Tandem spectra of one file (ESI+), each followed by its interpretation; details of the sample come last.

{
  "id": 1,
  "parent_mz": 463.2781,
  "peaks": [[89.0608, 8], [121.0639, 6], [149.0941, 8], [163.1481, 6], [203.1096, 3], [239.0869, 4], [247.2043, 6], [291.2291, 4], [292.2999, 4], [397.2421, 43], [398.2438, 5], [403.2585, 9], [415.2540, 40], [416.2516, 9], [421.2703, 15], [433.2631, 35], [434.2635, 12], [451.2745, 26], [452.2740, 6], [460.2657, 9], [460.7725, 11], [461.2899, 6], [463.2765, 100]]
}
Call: Neutral losses: C2H2O to 421.2703, C2H4O2 to 403.2585. By mass alone: 89.0608 C4H9O2+. Possible markers: 89.0608 (polyethylene glycol unit). It comes off at 6.6 min.

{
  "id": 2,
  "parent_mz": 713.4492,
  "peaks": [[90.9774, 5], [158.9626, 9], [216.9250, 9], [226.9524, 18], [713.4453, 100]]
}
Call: Tentative composition C36H66NaO12+. This ion alone may not settle the call. It comes off at 11.9 min.

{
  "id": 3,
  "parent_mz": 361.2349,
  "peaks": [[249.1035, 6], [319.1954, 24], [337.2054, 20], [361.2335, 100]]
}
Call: Tentative composition C20H34NaO4+. This scan alone may not settle the call. It comes off at 7.9 min.

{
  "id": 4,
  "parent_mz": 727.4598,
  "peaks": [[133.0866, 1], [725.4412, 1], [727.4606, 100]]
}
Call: Composition C37H68NaO12+; not identified further. This ion alone may not settle the call. It comes off at 6.6 min.

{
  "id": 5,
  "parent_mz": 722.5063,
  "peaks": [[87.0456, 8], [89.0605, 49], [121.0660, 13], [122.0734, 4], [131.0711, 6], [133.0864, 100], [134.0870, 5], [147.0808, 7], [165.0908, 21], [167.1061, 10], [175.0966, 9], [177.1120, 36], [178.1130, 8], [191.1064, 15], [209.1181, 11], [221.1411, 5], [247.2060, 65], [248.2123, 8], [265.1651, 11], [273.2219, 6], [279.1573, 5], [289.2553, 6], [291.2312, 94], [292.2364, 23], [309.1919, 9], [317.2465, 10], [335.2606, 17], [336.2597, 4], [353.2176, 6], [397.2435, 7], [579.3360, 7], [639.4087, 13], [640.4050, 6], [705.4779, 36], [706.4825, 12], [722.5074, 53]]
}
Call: [M+NH4]+ of C37H68O12; a weak lead is CCCCCCCCCc1ccc(OCCOCCOCCOCCOCCOCCOCCOCCOCCOCCOCCO)cc1 or something close to it. It comes off at 6.6 min.
Structure candidates for C37H68O12 [M+NH4]+, most likely first: CCCCCCCCCc1ccc(OCCOCCOCCOCCOCCOCCOCCOCCOCCOCCOCCO)cc1 0.27; CCCCCCC(C)(C)c1ccc(OCCOCCOCCOCCOCCOCCOCCOCCOCCOCCOCCO)cc1 0.14; CCC(C)CCC(CC)c1ccc(OCCOCCOCCOCCOCCOCCOCCOCCOCCOCCOCCO)cc1 0.03; something else 0.56
Peak formulas, by exact mass: 722.5074 = precursor; 705.4779 = C37H69O12+; 579.3360 = C28H51O12+; 397.2435 = C18H37O9+; 353.2176 = C16H33O8+; 335.2606 = C21H35O3+; 317.2465 = C21H33O2+; 309.1919 = C14H29O7+; 291.2312 = C19H31O2+; 289.2553 = C20H33O+; 279.1573 = C16H23O4+; 273.2219 = C19H29O+; 265.1651 = C12H25O6+; 247.2060 = C17H27O+; 209.1181 = C12H17O3+; 191.1064 = C12H15O2+; 177.1120 = C8H17O4+; 175.0966 = C8H15O4+; 167.1061 = C10H15O2+; 165.0908 = C10H13O2+; 147.0808 = C10H11O+; 131.0711 = C6H11O3+; 121.0660 = C8H9O+; 89.0605 = C4H9O2+; 87.0456 = C4H7O2+

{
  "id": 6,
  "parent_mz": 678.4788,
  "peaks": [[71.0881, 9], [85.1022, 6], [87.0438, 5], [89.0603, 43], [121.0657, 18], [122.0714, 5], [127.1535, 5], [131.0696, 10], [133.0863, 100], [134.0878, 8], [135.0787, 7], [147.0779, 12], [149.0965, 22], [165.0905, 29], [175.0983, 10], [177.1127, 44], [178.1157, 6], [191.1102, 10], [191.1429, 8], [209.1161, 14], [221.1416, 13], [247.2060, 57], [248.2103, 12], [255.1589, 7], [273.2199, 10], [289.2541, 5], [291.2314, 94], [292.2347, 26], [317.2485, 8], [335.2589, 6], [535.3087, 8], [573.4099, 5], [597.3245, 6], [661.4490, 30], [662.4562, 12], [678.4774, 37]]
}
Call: [M+NH4]+ of C35H64O11; a weak lead is CCCCCCCCCc1ccc(OCCOCCOCCOCCOCCOCCOCCOCCOCCOCCO)cc1 or something close to it. It comes off at 6.7 min.
Structure candidates for C35H64O11 [M+NH4]+, most likely first: CCCCCCCCCc1ccc(OCCOCCOCCOCCOCCOCCOCCOCCOCCOCCO)cc1 0.27; CCCCCCC(C)(C)c1ccc(OCCOCCOCCOCCOCCOCCOCCOCCOCCOCCO)cc1 0.16; CC(C)CC(C)CC(C)c1ccc(OCCOCCOCCOCCOCCOCCOCCOCCOCCOCCO)cc1 0.04; something else 0.53
Peak formulas, by exact mass: 678.4774 = precursor; 661.4490 = C35H65O11+; 535.3087 = C26H47O11+; 335.2589 = C21H35O3+; 317.2485 = C21H33O2+; 291.2314 = C19H31O2+; 289.2541 = C20H33O+; 273.2199 = C19H29O+; 255.1589 = C14H23O4+; 247.2060 = C17H27O+; 209.1161 = C12H17O3+; 191.1429 = C13H19O+; 177.1127 = C8H17O4+; 175.0983 = C8H15O4+; 165.0905 = C10H13O2+; 149.0965 = C10H13O+; 131.0696 = C6H11O3+; 121.0657 = C8H9O+; 89.0603 = C4H9O2+; 87.0438 = C4H7O2+; 85.1022 = C6H13+

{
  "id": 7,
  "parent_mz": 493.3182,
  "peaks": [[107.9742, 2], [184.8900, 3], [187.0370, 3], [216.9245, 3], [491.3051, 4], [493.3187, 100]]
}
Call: Tentative composition C26H46NaO7+. This ion alone may not settle the call. It comes off at 10.4 min.

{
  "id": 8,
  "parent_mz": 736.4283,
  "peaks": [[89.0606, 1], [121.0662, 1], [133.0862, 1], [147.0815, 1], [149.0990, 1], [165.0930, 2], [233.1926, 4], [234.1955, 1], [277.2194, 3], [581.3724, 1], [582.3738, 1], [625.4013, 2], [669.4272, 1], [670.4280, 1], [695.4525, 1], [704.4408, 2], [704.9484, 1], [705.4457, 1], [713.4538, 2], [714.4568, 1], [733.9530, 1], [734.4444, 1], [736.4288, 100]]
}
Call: By mass alone: 121.0662 C8H9O+, 89.0606 C4H9O2+. Possible markers: 89.0606 (polyethylene glycol unit). It comes off at 8.8 min.

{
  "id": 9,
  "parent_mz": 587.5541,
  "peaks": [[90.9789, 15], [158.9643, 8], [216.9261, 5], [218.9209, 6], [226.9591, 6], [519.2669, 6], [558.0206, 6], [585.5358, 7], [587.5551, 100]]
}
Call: Likely inorganic or metal-containing ion. It comes off at 11.1 min.

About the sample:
Sample origin: Homo sapiens
MS platform: maXis
Preparation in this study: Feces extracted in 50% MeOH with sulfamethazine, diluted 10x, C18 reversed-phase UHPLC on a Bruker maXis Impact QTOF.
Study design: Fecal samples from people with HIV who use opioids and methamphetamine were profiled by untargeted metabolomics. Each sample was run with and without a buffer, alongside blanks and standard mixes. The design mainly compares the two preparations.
Material: feces
Extract: 50% methanol
Treatment: with buffer
Method: C18 RP-UHPLC, Bruker maXis Impact
Clinical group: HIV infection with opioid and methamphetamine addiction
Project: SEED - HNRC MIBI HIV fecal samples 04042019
